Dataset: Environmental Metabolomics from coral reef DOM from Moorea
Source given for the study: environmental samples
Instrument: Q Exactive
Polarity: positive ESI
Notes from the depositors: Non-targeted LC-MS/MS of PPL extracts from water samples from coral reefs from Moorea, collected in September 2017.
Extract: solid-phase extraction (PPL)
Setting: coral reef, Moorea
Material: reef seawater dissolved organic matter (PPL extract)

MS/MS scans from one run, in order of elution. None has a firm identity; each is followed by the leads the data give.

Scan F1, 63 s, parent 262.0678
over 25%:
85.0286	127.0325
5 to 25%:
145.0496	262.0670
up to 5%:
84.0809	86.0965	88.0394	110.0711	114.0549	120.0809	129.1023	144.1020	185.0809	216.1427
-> Formula candidates: C9H16N3O2S2+ 0.75. Under C9H16N3O2S2+: fragments: 127.0325 C5H7N2S+, 85.0286 C4H5O2+, 84.0809 C5H10N+.

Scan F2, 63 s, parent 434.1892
over 25%:
434.1896 [precursor]
5 to 25%:
127.0866 [C6H11N2O+]	169.0973 [C8H13N2O2+]	201.0693	323.1571 [C12H27N4O2S2+]	416.1791 [C17H30N5O3S2+ (H2O lost)]
up to 5%:
84.0809 [C5H10N+]	235.0568	240.1708 [C12H22N3O2+]	257.1977 [C12H25N4O2+]	272.1425 [C12H22N3O2S+]	306.1299 [C12H24N3O2S2+]	374.1682 [C15H28N5O2S2+ (C2H4O2 lost)]	392.1784 [C15H30N5O3S2+ (C2H2O lost)]
-> Ion C17H32N5O4S2+, likely [M+H]+ of C17H31N5O4S2; structure open. Class: Carboxylic acids and derivatives.

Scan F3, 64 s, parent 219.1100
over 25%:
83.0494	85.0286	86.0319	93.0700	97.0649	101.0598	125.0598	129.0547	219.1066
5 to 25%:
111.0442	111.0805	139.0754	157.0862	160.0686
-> By mass alone: 157.0862 C8H13O3+, 125.0598 C7H9O2+, 111.0805 C7H11O+, 111.0442 C6H7O2+, 101.0598 C5H9O2+, 97.0649 C6H9O+, 93.0700 C7H9+, 85.0286 C4H5O2+, 83.0494 C5H7O+.

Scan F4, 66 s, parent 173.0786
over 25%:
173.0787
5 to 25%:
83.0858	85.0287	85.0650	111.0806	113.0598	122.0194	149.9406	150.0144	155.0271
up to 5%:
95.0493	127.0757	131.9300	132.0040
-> No annotation.

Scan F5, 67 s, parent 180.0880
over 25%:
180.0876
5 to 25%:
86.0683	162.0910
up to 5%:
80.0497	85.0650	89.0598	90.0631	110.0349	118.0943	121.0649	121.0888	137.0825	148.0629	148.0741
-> Ion formula C7H10N5O+; adduct and structure open. This scan alone may not settle the call.

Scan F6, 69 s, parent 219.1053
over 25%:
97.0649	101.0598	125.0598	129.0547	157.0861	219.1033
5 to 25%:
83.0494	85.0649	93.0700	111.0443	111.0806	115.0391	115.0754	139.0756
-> Formula candidates: C10H19O3S+ 0.68. Under C10H19O3S+: peaks explained: 157.0861 C8H13O3+, 139.0756 C8H11O2+, 129.0547 C6H9O3+, 125.0598 C7H9O2+, 115.0754 C6H11O2+, 115.0391 C5H7O3+, 111.0806 C7H11O+, 111.0443 C6H7O2+, 101.0598 C5H9O2+, 97.0649 C6H9O+, 93.0700 C7H9+, 85.0649 C5H9O+, 83.0494 C5H7O+.

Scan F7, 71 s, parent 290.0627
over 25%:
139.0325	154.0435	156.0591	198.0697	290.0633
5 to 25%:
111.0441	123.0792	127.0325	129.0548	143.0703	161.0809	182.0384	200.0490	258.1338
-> Formula candidates: C10H16N3O3S2+ 0.24. By mass alone: 143.0703 C7H11O3+, 129.0548 C6H9O3+, 111.0441 C6H7O2+.

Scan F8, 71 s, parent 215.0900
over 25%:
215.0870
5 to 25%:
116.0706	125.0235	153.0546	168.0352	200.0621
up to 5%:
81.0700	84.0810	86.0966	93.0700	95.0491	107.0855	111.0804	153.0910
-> By mass alone: 153.0546 C8H9O3+, 125.0235 C6H5O3+, 111.0804 C7H11O+, 107.0855 C8H11+, 95.0491 C6H7O+, 93.0700 C7H9+, 84.0810 C5H10N+, 81.0700 C6H9+.

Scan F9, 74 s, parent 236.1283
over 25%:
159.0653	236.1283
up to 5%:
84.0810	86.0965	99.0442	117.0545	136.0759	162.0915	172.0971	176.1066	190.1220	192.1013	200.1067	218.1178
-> Ion C13H18NO3+, likely [M+H]+ of C13H17NO3; structure open.

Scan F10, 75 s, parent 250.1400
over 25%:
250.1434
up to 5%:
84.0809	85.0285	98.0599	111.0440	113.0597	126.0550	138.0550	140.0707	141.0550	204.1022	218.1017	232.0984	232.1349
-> By mass alone: 141.0550 C7H9O3+, 140.0707 C7H10NO2+, 126.0550 C6H8NO2+, 113.0597 C6H9O2+, 111.0440 C6H7O2+, 98.0599 C5H8NO+, 85.0285 C4H5O2+, 84.0809 C5H10N+.

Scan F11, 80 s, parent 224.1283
over 25%:
224.1285 [precursor]
5 to 25%:
127.0390 [C6H7O3+ (C6H11N lost)]
up to 5%:
84.0809 [C5H10N+]	86.0965 [C5H12N+]	91.0542 [C7H7+]	150.0914 [C9H12NO+ (C3H6O2 lost)]	152.0708 [C8H10NO2+ (C4H8O lost)]	155.9747	157.0497	175.0601	178.1226 [C11H16NO+ (CH2O2 lost)]	180.0653 [C9H10NO3+ (C3H8 lost)]	200.9716	206.0818
-> Tentative composition C12H18NO3+.

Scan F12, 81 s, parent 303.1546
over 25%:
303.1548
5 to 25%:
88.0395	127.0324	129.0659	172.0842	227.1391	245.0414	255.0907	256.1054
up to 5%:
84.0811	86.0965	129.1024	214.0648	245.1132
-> By mass alone: 129.1024 C6H13N2O+, 129.0659 C5H9N2O2+, 88.0395 C3H6NO2+, 86.0965 C5H12N+, 84.0811 C5H10N+.

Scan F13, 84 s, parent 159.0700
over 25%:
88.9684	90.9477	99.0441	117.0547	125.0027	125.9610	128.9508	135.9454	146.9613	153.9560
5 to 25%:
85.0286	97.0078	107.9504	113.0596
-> Likely inorganic or metal-containing ion. This scan alone may not settle the call.

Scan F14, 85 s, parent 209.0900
over 25%:
94.0652 [C6H8N+]	120.0444 [C7H6NO+ (CH8NNaO2 lost)]	136.0758 [C8H10NO+ (H4NNaO2 lost)]	146.0601	150.0551 [C8H8NO2+ (H6NNaO lost)]	174.0551	192.0655
5 to 25%:
99.0077 [C4H3O3+]	118.0652 [C8H8N+ (H6NNaO3 lost)]	132.0444 [C8H6NO+ (H8NNaO2 lost)]	163.0865	164.0704
up to 5%:
104.0495 [C7H6N+]	147.0210
-> Tentative composition C8H14N2NaO3+. This spectrum alone may not be enough to confirm it.
Chance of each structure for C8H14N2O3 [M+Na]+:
  1-(3-amino-3-oxopropyl)pyrrolidine-2-carboxylic acid, NC(=O)CCN1CCCC1C(=O)O, p=24%
  4-[(4-amino-4-oxobutan-2-yl)amino]but-2-enoic acid, CC(CC(N)=O)NCC=CC(=O)O, p=3%
  something else, p=73%

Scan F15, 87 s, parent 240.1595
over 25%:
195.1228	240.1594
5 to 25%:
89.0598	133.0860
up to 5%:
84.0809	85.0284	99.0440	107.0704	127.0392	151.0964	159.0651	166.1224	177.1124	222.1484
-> Tentative composition C13H22NO3+. This scan alone may not settle the call.

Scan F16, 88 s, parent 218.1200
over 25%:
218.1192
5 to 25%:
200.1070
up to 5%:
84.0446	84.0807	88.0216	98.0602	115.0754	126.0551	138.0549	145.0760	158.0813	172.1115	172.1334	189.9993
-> By mass alone: 172.1334 C9H18NO2+, 115.0754 C6H11O2+, 98.0602 C5H8NO+, 84.0807 C5H10N+, 84.0446 C4H6NO+.

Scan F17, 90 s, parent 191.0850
over 25%:
87.0442 [C4H7O2+]	105.0482 [C3H9N2S+ (C4H6O2 lost)]	191.0848 [precursor]
5 to 25%:
88.0217 [C3H6NS+]	99.0442 [C5H7O2+ (C2H8N2S lost)]	101.0598 [C5H9O2+ (C2H6N2S lost)]	127.0321 [C5H7N2S+ (C2H8O2 lost)]	143.0274 [C5H7N2OS+ (C2H8O lost)]	172.9556	173.0203
up to 5%:
81.0335 [C5H5O+]	85.0286 [C4H5O2+]	129.0911 [C7H13O2+ (H2N2S lost)]	146.9765
-> Tentative composition C7H15N2O2S+.

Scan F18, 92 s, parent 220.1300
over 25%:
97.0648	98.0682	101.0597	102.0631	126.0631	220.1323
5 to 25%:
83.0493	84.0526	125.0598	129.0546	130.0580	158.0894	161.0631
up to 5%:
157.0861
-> By mass alone: 129.0546 C6H9O3+, 125.0598 C7H9O2+, 101.0597 C5H9O2+, 97.0648 C6H9O+, 83.0493 C5H7O+.

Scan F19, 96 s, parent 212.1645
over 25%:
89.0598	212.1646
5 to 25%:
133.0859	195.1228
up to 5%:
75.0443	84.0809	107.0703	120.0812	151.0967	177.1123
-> Tentative composition C12H22NO2+.

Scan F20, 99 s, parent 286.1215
over 25%:
169.0795 [C8H13N2S+]	244.1115 [C10H18N3O2S+ (C2H2O lost)]	286.1207 [precursor]
5 to 25%:
84.0809 [C5H10N+]	86.0965 [C5H12N+]	123.0917 [C7H11N2+]	129.1024 [C6H13N2O+]	152.1184 [C8H14N3+]	154.0559	156.0718	198.1051 [C9H16N3S+ (C3H4O3 lost)]	200.1216 [C9H18N3S+ (C3H2O3 lost)]	213.0694 [C9H13N2O2S+ (C3H7NO lost)]	242.1325 [C11H20N3OS+ (CO2 lost)]
-> Ion C12H20N3O3S+, likely [M+H]+ of C12H19N3O3S; structure open.
Chance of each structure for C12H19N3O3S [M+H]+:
  CSc1c(CC(C(=O)[O-])N(C)C(C)=O)[n+](C)cn1C (in silico), p=20%
  something else, p=80%

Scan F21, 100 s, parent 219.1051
over 25%:
97.0648 [C6H9O+]	101.0597 [C5H9O2+]	125.0597 [C7H9O2+ (C3H10OS lost)]	129.0546 [C6H9O3+ (C4H10S lost)]	219.1047 [precursor]
5 to 25%:
83.0492 [C5H7O+]	115.0754 [C6H11O2+]	127.0323	139.0753 [C8H11O2+ (C2H8OS lost)]	157.0860 [C8H13O3+ (C2H6S lost)]	171.0223
up to 5%:
79.0544	86.0965	132.1018
-> Tentative composition C10H19O3S+.

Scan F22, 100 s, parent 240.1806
over 25%:
89.0598 [C4H9O2+]	133.0860	195.1228 [C8H19O5+ (C2H7N lost)]
5 to 25%:
107.0703 [C4H11O3+ (*OCCOCCO)]	151.0966 [C6H15O4+ (*OCCOCCOCCO)]	177.1122 [C8H17O4+ (C2H9NO lost)]
up to 5%:
84.0808	87.0441	115.0391	116.0425	127.0390	129.1021	159.0658	222.1481
-> [M+NH4]+ of C10H22O5, probably 3,6,9,12-Tetraoxatetradecan-1-ol, CCOCCOCCOCCOCCO. Class: Organooxygen compounds.
Chance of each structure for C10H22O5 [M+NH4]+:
  3,6,9,12-Tetraoxatetradecan-1-ol, CCOCCOCCOCCOCCO, p=73%
  something else, p=27%

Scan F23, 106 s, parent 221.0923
over 25%:
158.0602 [C10H8NO+ (CH5NO2 lost)]	175.0867 [C10H11N2O+ (CH2O2 lost)]	221.0928 [precursor]
5 to 25%:
130.0652 [C9H8N+ (C2H5NO3 lost)]	132.0444 [C8H6NO+ (C3H7NO2 lost)]	157.0761 [C10H9N2+ (CH2O2 + H2O lost)]
up to 5%:
94.0650	127.0324	160.0758	176.0704	186.0549	203.0837	204.0656
-> [M+H]+ of C11H12N2O3; best candidate, uncertain: Oxindolylalanine, NC(CC1C(=O)Nc2ccccc21)C(=O)O. Class: Indoles and derivatives.
Chance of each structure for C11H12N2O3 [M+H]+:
  Oxindolylalanine, NC(CC1C(=O)Nc2ccccc21)C(=O)O, p=64%
  O=C(O)C1CC2c3ccccc3NOC2N1, p=4%
  2-(3-amino-2-oxo-3,4-dihydro-1H-quinolin-4-yl)acetic acid, NC1C(=O)Nc2ccccc2C1CC(=O)O, p=4%
  O=C(O)C1CC2(O)c3ccccc3NC2N1, p=3%
  something else, p=25%

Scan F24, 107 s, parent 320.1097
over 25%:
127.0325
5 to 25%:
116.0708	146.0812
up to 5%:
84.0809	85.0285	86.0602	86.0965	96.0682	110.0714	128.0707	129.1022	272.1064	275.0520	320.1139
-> Formula candidates: C12H22N3O3S2+ 0.78. The first would be C12H21N3O3S2 as [M+H]+. Under C12H22N3O3S2+: fragments: 146.0812 C6H12NO3+, 127.0325 C5H7N2S+, 116.0708 C5H10NO2+.

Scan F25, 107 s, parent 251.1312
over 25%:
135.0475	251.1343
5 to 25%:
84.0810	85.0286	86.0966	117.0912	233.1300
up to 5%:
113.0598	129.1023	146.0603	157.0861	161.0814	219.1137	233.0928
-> By mass alone: 117.0912 C6H13O2+, 86.0966 C5H12N+, 84.0810 C5H10N+.

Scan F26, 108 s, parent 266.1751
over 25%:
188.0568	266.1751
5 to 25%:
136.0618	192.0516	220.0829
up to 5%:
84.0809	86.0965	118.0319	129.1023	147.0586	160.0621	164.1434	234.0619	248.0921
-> Tentative composition C15H24NO3+. This scan alone may not settle the call.

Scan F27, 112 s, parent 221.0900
over 25%:
158.0602 [C10H8NO+ (CH5NO2 lost)]	175.0867 [C10H11N2O+ (CH2O2 lost)]	221.0940 [precursor]
5 to 25%:
127.0323	130.0652 [C9H8N+ (C2H5NO3 lost)]	132.0445 [C8H6NO+ (C3H7NO2 lost)]	157.0762 [C10H9N2+ (CH2O2 + H2O lost)]
up to 5%:
115.0755	160.0758 [C10H10NO+ (CH3NO2 lost)]	176.0710	177.1028	186.0550	203.0830	204.0657
-> Ion C11H13N2O3+, likely [M+H]+ of C11H12N2O3; structure open. Class: Carboxylic acids and derivatives.
Chance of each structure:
  Oxindolylalanine, NC(CC1C(=O)Nc2ccccc21)C(=O)O as [M+H]+, p=10%
  2-hydroxy-tryptophan, NC(Cc1c(O)[nH]c2ccccc12)C(=O)O as [M+H]+, p=6%
  NC(Cc1cccc(CC(=O)NO)c1)C(=O)O as [M+H-H2O]+, p=3%
  something else, p=81%

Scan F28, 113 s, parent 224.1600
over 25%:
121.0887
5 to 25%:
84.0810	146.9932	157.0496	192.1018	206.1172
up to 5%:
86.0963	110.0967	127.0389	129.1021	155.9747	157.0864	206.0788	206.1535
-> Unknown.

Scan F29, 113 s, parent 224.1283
over 25%:
121.0887 [C8H11N+•]	224.1286 [precursor]
up to 5%:
84.0808 [C5H10N+]	86.0964 [C5H12N+]	115.0390	129.1023	146.9937	155.9748	157.0496	157.0860 [C8H13O3+ (C4H5N lost)]	192.1019 [C11H14NO2+ (CH4O lost)]	200.9720	206.0801	206.1164
-> Tentative composition C12H18NO3+.
